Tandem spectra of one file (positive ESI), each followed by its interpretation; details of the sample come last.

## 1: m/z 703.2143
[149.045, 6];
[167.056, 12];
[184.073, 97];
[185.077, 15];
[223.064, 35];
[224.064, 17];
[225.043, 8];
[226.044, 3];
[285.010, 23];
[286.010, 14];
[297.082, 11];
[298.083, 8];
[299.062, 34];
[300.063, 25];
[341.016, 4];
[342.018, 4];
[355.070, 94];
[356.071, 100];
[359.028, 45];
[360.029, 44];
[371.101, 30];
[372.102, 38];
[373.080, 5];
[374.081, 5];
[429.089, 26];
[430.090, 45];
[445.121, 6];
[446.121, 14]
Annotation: Reads as siloxane background ion. A better scan would help confirm this. Confidence 0.93. tR 476 s.

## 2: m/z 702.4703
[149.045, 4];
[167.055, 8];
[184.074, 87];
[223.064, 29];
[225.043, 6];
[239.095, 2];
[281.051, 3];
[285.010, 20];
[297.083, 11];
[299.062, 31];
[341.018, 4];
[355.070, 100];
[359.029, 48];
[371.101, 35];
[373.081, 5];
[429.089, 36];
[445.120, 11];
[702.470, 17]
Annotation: Ion formula probably C37H69NO9P+. tR 477 s.

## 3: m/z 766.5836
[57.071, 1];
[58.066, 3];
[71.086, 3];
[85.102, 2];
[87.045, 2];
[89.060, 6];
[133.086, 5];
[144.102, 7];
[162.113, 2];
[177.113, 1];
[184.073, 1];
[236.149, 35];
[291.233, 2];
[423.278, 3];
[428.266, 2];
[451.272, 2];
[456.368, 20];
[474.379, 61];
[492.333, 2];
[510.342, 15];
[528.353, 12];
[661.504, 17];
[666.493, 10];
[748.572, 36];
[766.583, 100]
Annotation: Fragments with one fitting formula: 144.102 C7H14NO2+, 133.086 C6H13O3+, 89.060 C4H9O2+. tR 501 s.

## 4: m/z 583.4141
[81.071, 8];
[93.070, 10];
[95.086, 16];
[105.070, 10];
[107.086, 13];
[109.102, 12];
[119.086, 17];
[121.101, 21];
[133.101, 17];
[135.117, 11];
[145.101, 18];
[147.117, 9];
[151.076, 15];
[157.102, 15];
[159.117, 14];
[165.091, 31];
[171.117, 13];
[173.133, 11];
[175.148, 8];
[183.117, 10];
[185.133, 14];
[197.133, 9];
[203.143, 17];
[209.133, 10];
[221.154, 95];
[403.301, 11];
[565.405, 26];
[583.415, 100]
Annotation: Losses from the precursor: H2O to 565.405. Peaks explained: 565.405 C40H53O2+, 221.154 C14H21O2+, 165.091 C10H13O2+, 145.101 C11H13+, 133.101 C10H13+, 121.101 C9H13+. C40H55O3+; most likely C40H54O3 as [M+H]+. No structure assigned. Class: Prenol lipids. Confidence 0.80. tR 504 s.

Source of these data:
Species named by the depositors: Viridiplantae
Instrument: Orbitrap Fusion
Setting: botanical garden, adult live plants
Dataset: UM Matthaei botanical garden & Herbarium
Tags: Plant peptides
Accession: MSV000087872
